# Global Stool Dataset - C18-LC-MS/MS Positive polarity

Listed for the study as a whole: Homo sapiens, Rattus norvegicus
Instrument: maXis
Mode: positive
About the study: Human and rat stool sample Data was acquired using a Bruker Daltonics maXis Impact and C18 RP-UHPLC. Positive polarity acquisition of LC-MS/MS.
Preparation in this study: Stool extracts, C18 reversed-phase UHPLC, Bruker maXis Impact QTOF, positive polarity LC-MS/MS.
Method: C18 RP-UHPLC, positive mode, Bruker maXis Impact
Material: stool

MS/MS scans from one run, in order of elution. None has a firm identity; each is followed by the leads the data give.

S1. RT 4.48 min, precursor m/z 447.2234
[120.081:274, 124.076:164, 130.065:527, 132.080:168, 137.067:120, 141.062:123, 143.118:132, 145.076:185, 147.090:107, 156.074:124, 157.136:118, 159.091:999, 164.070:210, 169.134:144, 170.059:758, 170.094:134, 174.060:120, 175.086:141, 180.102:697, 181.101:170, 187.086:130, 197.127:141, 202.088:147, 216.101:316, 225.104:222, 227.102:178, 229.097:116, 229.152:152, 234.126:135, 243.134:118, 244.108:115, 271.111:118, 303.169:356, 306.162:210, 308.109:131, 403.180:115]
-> Fragments with one fitting formula: 132.080 C9H10N+, 130.065 C9H8N+, 124.076 C7H10NO+, 120.081 C8H10N+. Possible markers: 130.065 (indole methylene), 120.081 (phenylalanine immonium).

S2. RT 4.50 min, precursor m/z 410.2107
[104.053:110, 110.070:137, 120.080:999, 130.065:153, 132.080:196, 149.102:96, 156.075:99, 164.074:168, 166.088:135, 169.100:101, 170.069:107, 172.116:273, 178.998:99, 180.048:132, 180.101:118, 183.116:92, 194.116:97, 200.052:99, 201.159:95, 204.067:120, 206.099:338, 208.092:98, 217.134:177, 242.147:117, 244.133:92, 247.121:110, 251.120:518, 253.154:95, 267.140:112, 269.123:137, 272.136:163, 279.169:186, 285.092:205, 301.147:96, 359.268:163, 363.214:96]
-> Best ion formula, uncertain: C20H32N3O4S+. Estimated probability 0.57.
Ranked candidates for C20H31N3O4S [M+H]+: 0.08 Met-Leu-Phe acetate salt, CSCCC(N)C(=O)NC(CC(C)C)C(=O)NC(Cc1ccccc1)C(=O)O; 0.07 Met-Phe-Leu, CSCCC(N)C(=O)NC(Cc1ccccc1)C(=O)NC(CC(C)C)C(=O)O; 0.07 Phe-Met-Leu, CSCCC(NC(=O)C(N)Cc1ccccc1)C(=O)NC(CC(C)C)C(=O)O; 0.07 Met-Phe-Ile, CCC(C)C(NC(=O)C(Cc1ccccc1)NC(=O)C(N)CCSC)C(=O)O; 0.05 Phe-Met-Ile, CCC(C)C(NC(=O)C(CCSC)NC(=O)C(N)Cc1ccccc1)C(=O)O; 0.66 something else

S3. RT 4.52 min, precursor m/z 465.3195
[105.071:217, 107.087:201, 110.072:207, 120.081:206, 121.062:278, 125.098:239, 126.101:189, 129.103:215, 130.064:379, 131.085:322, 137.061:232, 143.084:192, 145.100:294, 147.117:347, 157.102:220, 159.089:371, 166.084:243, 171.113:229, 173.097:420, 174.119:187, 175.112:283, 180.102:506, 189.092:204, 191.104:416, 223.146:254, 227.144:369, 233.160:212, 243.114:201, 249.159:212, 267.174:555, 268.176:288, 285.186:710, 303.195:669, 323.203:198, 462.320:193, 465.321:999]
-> Fragments with one fitting formula: 157.102 C12H13+, 147.117 C11H15+, 131.085 C10H11+, 120.081 C8H10N+. Possible markers: 120.081 (phenylalanine immonium).

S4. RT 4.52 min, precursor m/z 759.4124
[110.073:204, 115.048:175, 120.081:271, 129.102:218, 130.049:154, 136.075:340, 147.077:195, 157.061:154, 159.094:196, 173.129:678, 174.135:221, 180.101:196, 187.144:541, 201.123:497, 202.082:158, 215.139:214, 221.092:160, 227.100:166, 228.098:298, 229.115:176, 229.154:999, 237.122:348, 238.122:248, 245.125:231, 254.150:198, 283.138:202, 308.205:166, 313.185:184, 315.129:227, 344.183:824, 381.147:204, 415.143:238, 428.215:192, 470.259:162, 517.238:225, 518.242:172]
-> Fragments with one fitting formula: 130.049 C5H8NO3+, 120.081 C8H10N+. Possible markers: 120.081 (phenylalanine immonium).

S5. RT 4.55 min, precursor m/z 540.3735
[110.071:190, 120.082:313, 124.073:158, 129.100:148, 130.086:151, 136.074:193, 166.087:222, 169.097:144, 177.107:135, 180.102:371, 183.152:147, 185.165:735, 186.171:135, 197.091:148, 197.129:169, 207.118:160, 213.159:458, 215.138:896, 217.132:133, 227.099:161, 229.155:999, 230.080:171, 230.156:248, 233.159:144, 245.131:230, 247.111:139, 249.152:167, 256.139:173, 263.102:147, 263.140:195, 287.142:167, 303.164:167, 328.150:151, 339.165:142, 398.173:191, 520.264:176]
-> Fragments with one fitting formula: 166.087 C9H12NO2+.

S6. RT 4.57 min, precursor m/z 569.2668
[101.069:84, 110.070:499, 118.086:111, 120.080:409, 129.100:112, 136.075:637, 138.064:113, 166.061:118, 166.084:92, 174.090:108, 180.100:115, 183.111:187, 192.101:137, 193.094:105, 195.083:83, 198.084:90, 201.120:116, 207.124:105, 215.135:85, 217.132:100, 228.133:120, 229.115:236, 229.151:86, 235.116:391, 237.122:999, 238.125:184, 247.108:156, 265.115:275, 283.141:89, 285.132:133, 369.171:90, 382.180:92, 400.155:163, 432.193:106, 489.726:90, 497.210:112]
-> Fragments with one fitting formula: 120.080 C8H10N+, 118.086 C5H12NO2+. Possible markers: 120.080 (phenylalanine immonium).

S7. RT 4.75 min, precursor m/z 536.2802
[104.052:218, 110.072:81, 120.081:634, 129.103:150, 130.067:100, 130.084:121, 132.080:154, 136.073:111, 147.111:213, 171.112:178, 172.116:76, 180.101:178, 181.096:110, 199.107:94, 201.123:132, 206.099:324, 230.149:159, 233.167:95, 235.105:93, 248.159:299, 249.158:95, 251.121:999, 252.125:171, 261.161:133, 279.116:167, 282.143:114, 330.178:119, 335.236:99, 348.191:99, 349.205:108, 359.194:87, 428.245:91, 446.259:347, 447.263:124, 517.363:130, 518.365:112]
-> Fragments with one fitting formula: 147.111 C6H15N2O2+, 132.080 C9H10N+, 120.081 C8H10N+. Possible markers: 120.081 (phenylalanine immonium).

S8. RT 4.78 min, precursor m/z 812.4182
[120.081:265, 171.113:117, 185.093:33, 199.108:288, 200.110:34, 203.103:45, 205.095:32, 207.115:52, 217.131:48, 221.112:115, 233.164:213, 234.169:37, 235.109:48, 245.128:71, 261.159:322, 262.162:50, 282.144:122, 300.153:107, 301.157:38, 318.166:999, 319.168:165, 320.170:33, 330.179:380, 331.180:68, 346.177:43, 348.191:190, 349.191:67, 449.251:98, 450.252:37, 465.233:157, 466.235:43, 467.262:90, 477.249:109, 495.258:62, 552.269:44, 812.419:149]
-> Best ion formula, uncertain: C40H58N7O11+. Estimated probability 0.69.
Ranked candidates for C40H57N7O11 [M+H]+: 0.13 CC(C)CC(NC(=O)C(N)Cc1ccccc1)C(=O)NC(CO)C(=O)NC(Cc1ccccc1)C(=O)N1CCCC1C(=O)NC(C(=O)NC(C(=O)O)C(C)O)C(C)O (in silico); 0.87 something else
